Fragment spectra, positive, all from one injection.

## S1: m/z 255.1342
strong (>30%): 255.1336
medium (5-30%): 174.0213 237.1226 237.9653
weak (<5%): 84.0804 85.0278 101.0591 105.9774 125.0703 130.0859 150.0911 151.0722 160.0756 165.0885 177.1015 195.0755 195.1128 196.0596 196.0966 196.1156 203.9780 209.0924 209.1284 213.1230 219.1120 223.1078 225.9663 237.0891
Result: Best ion formula, uncertain: C12H19N2O4+. Observed at 2.0 min.
Assigned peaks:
84.0804 C5H10N+
85.0278 C4H5O2+
101.0591 C5H9O2+
125.0703 C6H9N2O+
130.0859 C6H12NO2+
150.0911 C9H12NO+
160.0756 C10H10NO+ (loss of C2H9NO3)
177.1015 C10H13N2O+ (loss of C2H6O3)
195.0755 C9H11N2O3+ (loss of C3H8O)
195.1128 C10H15N2O2+ (loss of C2H4O2)
196.0596 C9H10NO4+ (loss of C3H9N)
196.0966 C10H14NO3+ (loss of C2H5NO)
209.1284 C11H17N2O2+ (loss of CH2O2)
213.1230 C10H17N2O3+ (loss of C2H2O)
219.1120 C12H15N2O2+ (loss of 2 H2O)
223.1078 C11H15N2O3+ (loss of CH4O)
237.1226 C12H17N2O3+ (loss of H2O)
255.1336 C12H19N2O4+ precursor

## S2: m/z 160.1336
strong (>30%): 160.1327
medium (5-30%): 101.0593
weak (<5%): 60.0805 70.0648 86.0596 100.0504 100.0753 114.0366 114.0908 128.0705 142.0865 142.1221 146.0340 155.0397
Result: Tentatively Propionylcholine, CCC(=O)OCC[N+](C)(C)C (C8H18NO2, [M]+). Observed at 0.8 min.
Structure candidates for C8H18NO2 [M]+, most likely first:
0.57 Propionylcholine, CCC(=O)OCC[N+](C)(C)C
0.43 other
Assigned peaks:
60.0805 C3H10N+
86.0596 C4H8NO+ (loss of C4H10O)
100.0753 C5H10NO+ (loss of C3H8O)
101.0593 C5H9O2+ (loss of C3H9N)
142.1221 C8H16NO+ (loss of H2O)
160.1327 C8H18NO2+ precursor

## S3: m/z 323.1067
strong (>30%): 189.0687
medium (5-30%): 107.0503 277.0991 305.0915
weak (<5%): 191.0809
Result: Best ion formula, uncertain: C15H19N2O4S+. Observed at 1.3 min.
Assigned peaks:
189.0687 C7H13N2O2S+
191.0809 C10H11N2O2+
277.0991 C14H17N2O2S+ (loss of CH2O2)

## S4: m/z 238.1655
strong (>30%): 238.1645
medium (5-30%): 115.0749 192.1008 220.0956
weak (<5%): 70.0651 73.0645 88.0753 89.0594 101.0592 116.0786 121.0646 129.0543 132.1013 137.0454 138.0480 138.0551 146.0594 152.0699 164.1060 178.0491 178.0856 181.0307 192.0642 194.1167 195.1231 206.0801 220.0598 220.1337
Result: Best ion formula, uncertain: C10H24NO5+. This spectrum alone may not be enough to confirm it. Observed at 1.2 min.

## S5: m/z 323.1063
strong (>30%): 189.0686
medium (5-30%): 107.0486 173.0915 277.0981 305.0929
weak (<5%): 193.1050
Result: Best ion formula, uncertain: C15H19N2O4S+. Observed at 2.1 min.
Assigned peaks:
107.0486 C7H7O+
173.0915 C7H13N2O3+
189.0686 C7H13N2O2S+

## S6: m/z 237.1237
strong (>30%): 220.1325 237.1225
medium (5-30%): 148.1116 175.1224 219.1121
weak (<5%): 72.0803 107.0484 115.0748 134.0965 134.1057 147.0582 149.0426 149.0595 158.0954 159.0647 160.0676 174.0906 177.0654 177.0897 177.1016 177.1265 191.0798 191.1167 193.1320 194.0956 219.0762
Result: Best ion formula, uncertain: C12H17N2O3+. Observed at 2.0 min.

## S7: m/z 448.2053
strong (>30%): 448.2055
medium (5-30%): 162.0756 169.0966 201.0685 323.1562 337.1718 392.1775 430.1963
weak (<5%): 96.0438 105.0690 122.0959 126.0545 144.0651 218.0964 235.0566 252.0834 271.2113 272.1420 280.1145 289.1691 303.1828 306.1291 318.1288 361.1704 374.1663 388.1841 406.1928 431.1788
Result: Mass differences fit C2H2O to 406.1928. Low-mass fragments fit 169.0966 C8H13N2O2+, 162.0756 C6H12NO4+, 144.0651 C6H10NO3+, 126.0545 C6H8NO2+, 122.0959 C8H12N+, 105.0690 C8H9+, 96.0438 C5H6NO+. Observed at 2.0 min.

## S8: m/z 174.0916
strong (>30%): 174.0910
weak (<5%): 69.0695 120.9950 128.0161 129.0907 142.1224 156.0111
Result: Not annotated. Observed at 1.9 min.

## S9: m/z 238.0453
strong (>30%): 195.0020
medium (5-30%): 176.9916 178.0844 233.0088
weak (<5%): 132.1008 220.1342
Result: Tentatively glycerol-3-phosphoethanolamine, NCCOP(=O)(O)OCC(O)CO (C5H14NO6P, [M+Na]+). A better scan would help confirm this. Observed at 0.6 min.
Structure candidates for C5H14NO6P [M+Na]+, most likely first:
0.57 glycerol-3-phosphoethanolamine, NCCOP(=O)(O)OCC(O)CO
0.43 other
Assigned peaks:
176.9916 C3H7NaO5P+ (loss of C2H7NO)
195.0020 C3H9NaO6P+ (loss of C2H5N)

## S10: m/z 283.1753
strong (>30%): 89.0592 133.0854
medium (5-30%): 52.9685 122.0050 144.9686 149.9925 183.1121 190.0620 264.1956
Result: Tentatively Hexaethylene glycol, OCCOCCOCCOCCOCCOCCO (C12H26O7, [M+H]+). Class: Organooxygen compounds. Observed at 2.2 min.
Structure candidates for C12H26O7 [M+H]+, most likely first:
0.64 Hexaethylene glycol, OCCOCCOCCOCCOCCOCCO
0.36 other
Assigned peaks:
89.0592 C4H9O2+
133.0854 C6H13O3+

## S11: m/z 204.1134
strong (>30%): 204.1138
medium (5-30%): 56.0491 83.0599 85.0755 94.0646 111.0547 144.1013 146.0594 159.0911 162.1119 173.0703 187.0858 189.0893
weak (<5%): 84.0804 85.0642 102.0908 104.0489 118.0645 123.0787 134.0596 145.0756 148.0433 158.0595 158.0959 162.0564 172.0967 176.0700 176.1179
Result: Mass differences fit NH3 to 187.0858, CH5N to 173.0703, CH3NO to 159.0911. Low-mass fragments fit 159.0911 C10H11N2+, 158.0959 C11H12N+, 145.0756 C9H9N2+, 111.0547 C5H7N2O+, 102.0908 C5H12NO+, 94.0646 C6H8N+, 85.0755 C4H9N2+, 85.0642 C5H9O+, 84.0804 C5H10N+, 83.0599 C4H7N2+, 56.0491 C3H6N+. Possible markers: 159.0911 (tryptophan immonium). Observed at 2.3 min.

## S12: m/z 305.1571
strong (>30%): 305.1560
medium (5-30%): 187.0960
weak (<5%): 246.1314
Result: Tentatively Hexaethylene glycol, OCCOCCOCCOCCOCCOCCO or a related isomer (C12H26O7, [M+Na]+). Another ion of the same compound would help confirm this. Observed at 2.2 min.
Assigned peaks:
187.0960 C9H15O4+
305.1560 C12H26NaO7+ precursor

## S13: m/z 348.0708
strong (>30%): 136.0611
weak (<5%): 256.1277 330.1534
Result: Likely adenosine 5'-monophosphate, Nc1ncnc2c1ncn2C1OC(COP(=O)(O)O)C(O)C1O (C10H14N5O7P, [M+H]+). Class: Purine nucleotides. Observed at 0.6 min.
Structure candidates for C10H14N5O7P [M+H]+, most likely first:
0.80 adenosine 5'-monophosphate, Nc1ncnc2c1ncn2C1OC(COP(=O)(O)O)C(O)C1O
0.20 other
Assigned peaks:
136.0611 C5H6N5+ protonated adenine

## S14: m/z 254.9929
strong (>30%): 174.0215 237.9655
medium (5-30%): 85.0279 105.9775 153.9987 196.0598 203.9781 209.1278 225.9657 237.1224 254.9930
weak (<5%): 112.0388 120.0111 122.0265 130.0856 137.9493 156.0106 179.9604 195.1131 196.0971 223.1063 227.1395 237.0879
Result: Probably not a sample metabolite as such: calcium adduct ion, CaC8H6N3O3Na+. Observed at 2.0 min.

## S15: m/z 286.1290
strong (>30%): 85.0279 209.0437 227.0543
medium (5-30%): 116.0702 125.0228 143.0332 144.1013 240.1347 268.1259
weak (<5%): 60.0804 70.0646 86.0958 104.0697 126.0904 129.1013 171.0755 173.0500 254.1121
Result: Mass differences fit C3H9N to 227.0543. Candidate ion formulas, none certain: C13H20NO6+, score 0.84. If C13H20NO6+: peaks explained: 227.0543 C10H11O6+, 209.0437 C10H9O5+, 144.1013 C7H14NO2+, 143.0332 C6H7O4+, 125.0228 C6H5O3+, 116.0702 C5H10NO2+, 86.0958 C5H12N+, 85.0279 C4H5O2+. Observed at 1.0 min.

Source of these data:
Source given for the study: environmental samples
Mass spectrometer: LTQ Orbitrap Elite
Sample metadata: extract: PPL solid-phase extraction; material: seawater or river water; latitude and longitude as deposited: 32.55 N, 117.08 W; site: Tijuana River; method: LC-MS/MS positive mode, LTQ Orbitrap Elite; setting: river water (Tijuana River)
Project: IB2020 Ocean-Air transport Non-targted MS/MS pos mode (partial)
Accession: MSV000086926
